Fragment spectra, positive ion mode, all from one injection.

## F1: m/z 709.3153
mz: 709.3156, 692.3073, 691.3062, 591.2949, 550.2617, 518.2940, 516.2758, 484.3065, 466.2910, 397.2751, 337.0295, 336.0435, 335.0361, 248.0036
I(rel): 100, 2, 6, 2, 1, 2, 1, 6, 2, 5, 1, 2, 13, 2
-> Precursor loses H2O to 691.3062. Ranked ion formulas (unconfirmed): C41H45N2O9+ (score 0.20, explains 97%); C29H49N4O16+ (score 0.16, explains 97%); C32H50N2NaO14+ (score 0.12, explains 97%). RT 5.6 min.

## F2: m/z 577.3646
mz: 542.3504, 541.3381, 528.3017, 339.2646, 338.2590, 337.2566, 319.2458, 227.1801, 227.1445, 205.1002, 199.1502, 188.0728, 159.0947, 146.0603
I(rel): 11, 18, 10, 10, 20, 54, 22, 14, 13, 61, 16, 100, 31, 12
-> Best ion formula, uncertain: C35H49N2O5+. This scan alone may not settle the call. RT 5.9 min.
Assigned peaks: m/z 339.2646 C19H35N2O3+ | m/z 337.2566 C24H33O+ | m/z 227.1801 C17H23+ | m/z 227.1445 C16H19O+ | m/z 199.1502 C15H19+ | m/z 188.0728 C11H10NO2+ | m/z 146.0603 C9H8NO+

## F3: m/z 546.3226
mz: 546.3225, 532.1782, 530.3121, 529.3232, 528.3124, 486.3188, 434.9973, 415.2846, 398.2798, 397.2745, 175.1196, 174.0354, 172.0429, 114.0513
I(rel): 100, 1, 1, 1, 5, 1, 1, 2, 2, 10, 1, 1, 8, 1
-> Likely Met-DCA, CSCCC(NC(=O)CCC(C)C1CCC2C3CCC4CC(O)CCC4(C)C3CC(O)C12C)C(=O)O or a close isomer (C29H49NO5S, [M+Na]+). Class: Steroids and steroid derivatives. RT 5.9 min.
Assigned peaks: m/z 546.3225 precursor | m/z 528.3124 C29H47NNaO4S+ | m/z 114.0513 C3H9NNaO2+

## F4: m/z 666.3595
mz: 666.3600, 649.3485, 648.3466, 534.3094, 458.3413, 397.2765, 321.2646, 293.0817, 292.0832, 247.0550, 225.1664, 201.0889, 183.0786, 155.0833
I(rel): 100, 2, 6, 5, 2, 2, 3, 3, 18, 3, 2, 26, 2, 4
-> Precursor loses H2O to 648.3466. Ranked ion formulas (unconfirmed): C33H52N3O11+ (score 0.14, explains 96%). RT 5.9 min.

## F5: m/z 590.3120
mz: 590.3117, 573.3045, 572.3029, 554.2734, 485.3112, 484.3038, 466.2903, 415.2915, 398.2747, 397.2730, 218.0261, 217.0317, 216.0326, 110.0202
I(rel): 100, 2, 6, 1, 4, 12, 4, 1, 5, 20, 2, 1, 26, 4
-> Ion C30H49NNaO7S+, likely [M+Na]+ of C30H49NO7S; structure open. This scan alone may not settle the call. RT 6.2 min.
Assigned peaks: m/z 590.3117 precursor | m/z 572.3029 C30H47NNaO6S+ | m/z 485.3112 C28H46NaO3S+ | m/z 110.0202 C3H5NNaO2+

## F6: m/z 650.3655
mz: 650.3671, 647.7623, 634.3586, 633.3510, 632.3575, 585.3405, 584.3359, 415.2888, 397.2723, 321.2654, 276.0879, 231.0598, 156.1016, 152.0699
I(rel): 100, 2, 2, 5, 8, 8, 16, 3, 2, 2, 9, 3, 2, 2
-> Precursor loses H2O to 632.3575. Ranked ion formulas (unconfirmed): C38H52NO8+ (score 0.31, explains 81%). RT 6.3 min.

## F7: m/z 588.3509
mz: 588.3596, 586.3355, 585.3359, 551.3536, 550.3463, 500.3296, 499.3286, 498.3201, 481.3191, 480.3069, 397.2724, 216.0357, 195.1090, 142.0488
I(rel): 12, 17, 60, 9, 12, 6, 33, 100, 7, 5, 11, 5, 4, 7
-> Ranked ion formulas (unconfirmed): C31H51NNaO8+ (score 0.09, explains 88%). RT 6.4 min.

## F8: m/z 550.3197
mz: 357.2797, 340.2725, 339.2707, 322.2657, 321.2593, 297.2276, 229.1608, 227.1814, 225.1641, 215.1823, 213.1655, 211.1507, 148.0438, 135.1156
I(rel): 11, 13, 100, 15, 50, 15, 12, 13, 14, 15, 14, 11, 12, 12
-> Ranked ion formulas (unconfirmed): C28H49NNaO6S+ (score 0.09, explains 100%). RT 6.4 min.

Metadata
MS platform: maXis
Study design: Synthetic mixtures of conjugated bile acids were made by coupling bile acids with amino acids and analysed by LC-MS/MS to build reference spectra. These standards support reverse metabolomics searches of public data. There are no biological groups to compare.
Method: maXis Q-ToF LC-MS/MS
Run type: standard
Material: synthetic conjugated bile acid mixture (bile acids CA, CDCA, DCA, HDCA, UDCA, muricholic acids with amino acids)
Dataset: Synthetic Conjugated Bile Acid Mixtures qtof
MassIVE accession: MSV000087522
